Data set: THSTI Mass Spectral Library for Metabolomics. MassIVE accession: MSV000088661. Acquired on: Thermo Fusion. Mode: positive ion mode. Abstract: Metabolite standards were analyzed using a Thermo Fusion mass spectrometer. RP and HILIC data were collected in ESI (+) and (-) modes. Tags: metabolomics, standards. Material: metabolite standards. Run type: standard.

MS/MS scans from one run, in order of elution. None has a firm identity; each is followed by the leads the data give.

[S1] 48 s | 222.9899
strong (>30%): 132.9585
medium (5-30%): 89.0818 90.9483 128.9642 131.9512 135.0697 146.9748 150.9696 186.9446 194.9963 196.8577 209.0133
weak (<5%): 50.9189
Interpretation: Likely inorganic or metal-containing ion. Estimated probability 0.80.

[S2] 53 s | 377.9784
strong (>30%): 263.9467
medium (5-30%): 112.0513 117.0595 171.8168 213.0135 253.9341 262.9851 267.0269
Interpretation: Likely inorganic or metal-containing ion. Estimated probability 0.65.

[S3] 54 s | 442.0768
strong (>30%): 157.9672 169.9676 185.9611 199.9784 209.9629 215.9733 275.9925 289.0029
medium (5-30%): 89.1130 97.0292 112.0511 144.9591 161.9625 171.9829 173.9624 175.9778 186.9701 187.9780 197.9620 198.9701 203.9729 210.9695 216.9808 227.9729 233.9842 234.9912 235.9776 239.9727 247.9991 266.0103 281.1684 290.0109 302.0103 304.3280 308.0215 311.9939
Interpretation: Likely inorganic or metal-containing ion. Estimated probability 0.65.

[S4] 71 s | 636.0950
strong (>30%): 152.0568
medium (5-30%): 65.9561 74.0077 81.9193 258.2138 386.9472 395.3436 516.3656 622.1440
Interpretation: Tentatively Nc1nc2c(ncn2C2OC(COP(=O)(O)OP(=O)(O)OC3OC(C(O)CO)C(O)C(O)C3O)C(O)C2O)c(=O)[nH]1 or a related isomer (C17H27N5O17P2, [M+H]+). Class: Purine nucleotides. Estimated probability 0.65.
Fragment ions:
152.0568 C5H6N5O+
386.9472 C4H9N2O15P2+
Candidates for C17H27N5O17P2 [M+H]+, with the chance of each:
Nc1nc2c(ncn2C2OC(COP(=O)(O)OP(=O)(O)OC3OC(C(O)CO)C(O)C(O)C3O)C(O)C2O)c(=O)[nH]1, p=0.65
other, p=0.35

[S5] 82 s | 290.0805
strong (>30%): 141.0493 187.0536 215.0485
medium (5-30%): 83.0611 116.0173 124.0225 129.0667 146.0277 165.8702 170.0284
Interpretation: Likely formula C10H15N3O5S ([M+H]+, ion C10H16N3O5S+). Estimated probability 0.88.
Fragment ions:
83.0611 C4H7N2+
116.0173 C4H6NOS+
124.0225 C6H6NS+
129.0667 C5H9N2O2+
146.0277 C5H8NO2S+
187.0536 C7H11N2O2S+
215.0485 C8H11N2O3S+
Candidates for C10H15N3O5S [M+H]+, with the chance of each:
NC(CCC1=NC(C(=O)NCC(=O)O)CS1)C(=O)O, p=0.16
O=C(O)CNC(=O)C1CSC2(CCC(C(=O)O)N2)N1, p=0.09
O=C(O)CNC(=O)C(CS)NC1=NC(C(=O)O)CC1, p=0.03
other, p=0.72

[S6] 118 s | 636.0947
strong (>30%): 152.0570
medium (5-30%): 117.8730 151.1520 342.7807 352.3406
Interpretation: Tentatively Nc1nc2c(ncn2C2OC(COP(=O)(O)OP(=O)(O)OC3OC(C(O)CO)C(O)C(O)C3O)C(O)C2O)c(=O)[nH]1 or a related isomer (C17H27N5O17P2, [M+H]+). Estimated probability 0.56.
Fragment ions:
152.0570 C5H6N5O+
Candidates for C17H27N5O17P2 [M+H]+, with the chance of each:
Nc1nc2c(ncn2C2OC(COP(=O)(O)OP(=O)(O)OC3OC(C(O)CO)C(O)C(O)C3O)C(O)C2O)c(=O)[nH]1, p=0.56
other, p=0.44

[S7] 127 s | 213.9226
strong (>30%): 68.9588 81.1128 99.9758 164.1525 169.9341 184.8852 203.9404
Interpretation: Likely inorganic or metal-containing ion. Estimated probability 0.65.

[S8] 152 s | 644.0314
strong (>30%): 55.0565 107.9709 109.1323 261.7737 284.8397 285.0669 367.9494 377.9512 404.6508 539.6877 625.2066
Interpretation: Likely inorganic or metal-containing ion. Estimated probability 0.65.
